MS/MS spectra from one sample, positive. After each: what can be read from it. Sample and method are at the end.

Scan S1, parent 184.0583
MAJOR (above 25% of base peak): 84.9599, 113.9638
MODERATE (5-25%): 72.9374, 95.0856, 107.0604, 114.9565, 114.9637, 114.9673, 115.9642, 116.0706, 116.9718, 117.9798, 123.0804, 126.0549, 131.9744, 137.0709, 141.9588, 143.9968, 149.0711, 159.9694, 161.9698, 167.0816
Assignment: The ion is C6H11NNaO4+. Another ion of the same compound would help confirm this. Some main peaks are unassigned, so the spectrum may be mixed. Eluted at 124 s.

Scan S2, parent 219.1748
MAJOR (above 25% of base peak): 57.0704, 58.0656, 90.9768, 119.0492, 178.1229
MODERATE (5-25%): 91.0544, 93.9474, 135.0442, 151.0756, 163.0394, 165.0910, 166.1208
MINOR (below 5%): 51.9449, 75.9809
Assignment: Best ion formula, uncertain: C15H23O+. Some main peaks are unassigned, so the spectrum may be mixed. Eluted at 304 s.

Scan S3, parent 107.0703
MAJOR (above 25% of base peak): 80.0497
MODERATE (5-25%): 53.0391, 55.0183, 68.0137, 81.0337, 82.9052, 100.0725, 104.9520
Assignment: Ion C4H11O3+, likely [M+H]+ of C4H10O3; structure open. Some main peaks are unassigned, so the spectrum may be mixed. Eluted at 349 s.

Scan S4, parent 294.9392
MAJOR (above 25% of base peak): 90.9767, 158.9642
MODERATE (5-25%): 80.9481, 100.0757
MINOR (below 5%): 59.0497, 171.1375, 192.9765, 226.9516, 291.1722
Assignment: Reads as inorganic or metal-containing ion. Eluted at 357 s.

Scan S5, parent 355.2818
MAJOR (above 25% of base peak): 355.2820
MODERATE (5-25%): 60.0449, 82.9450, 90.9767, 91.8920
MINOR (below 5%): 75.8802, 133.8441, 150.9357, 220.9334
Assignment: The ion is C19H40NaO4+. Another ion of the same compound would help confirm this. Eluted at 365 s.

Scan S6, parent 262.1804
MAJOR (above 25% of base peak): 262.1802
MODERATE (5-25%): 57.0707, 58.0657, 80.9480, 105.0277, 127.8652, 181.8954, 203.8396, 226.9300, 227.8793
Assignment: Best ion formula, uncertain: C16H24NO2+. Eluted at 415 s.

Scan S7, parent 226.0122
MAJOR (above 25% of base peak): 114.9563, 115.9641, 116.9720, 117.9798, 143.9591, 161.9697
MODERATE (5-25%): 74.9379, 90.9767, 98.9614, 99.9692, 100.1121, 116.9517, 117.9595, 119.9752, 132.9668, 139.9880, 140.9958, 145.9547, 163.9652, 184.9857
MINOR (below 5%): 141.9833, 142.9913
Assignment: Reads as inorganic or metal-containing ion. Eluted at 494 s.

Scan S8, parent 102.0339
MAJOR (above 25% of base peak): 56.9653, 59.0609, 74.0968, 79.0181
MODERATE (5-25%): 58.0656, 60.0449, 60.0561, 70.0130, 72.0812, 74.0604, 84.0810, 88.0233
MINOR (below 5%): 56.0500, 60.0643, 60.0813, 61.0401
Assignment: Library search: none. No confident formula. Eluted at 497 s.

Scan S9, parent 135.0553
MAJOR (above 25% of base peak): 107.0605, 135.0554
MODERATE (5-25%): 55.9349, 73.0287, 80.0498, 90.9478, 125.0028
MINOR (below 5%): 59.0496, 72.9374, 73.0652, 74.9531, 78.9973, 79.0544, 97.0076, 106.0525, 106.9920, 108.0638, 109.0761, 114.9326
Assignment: The ion is C7H7N2O+. Eluted at 539 s.

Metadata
Mass spectrometer: Q Exactive
Run type: blank
Method: no injection blank
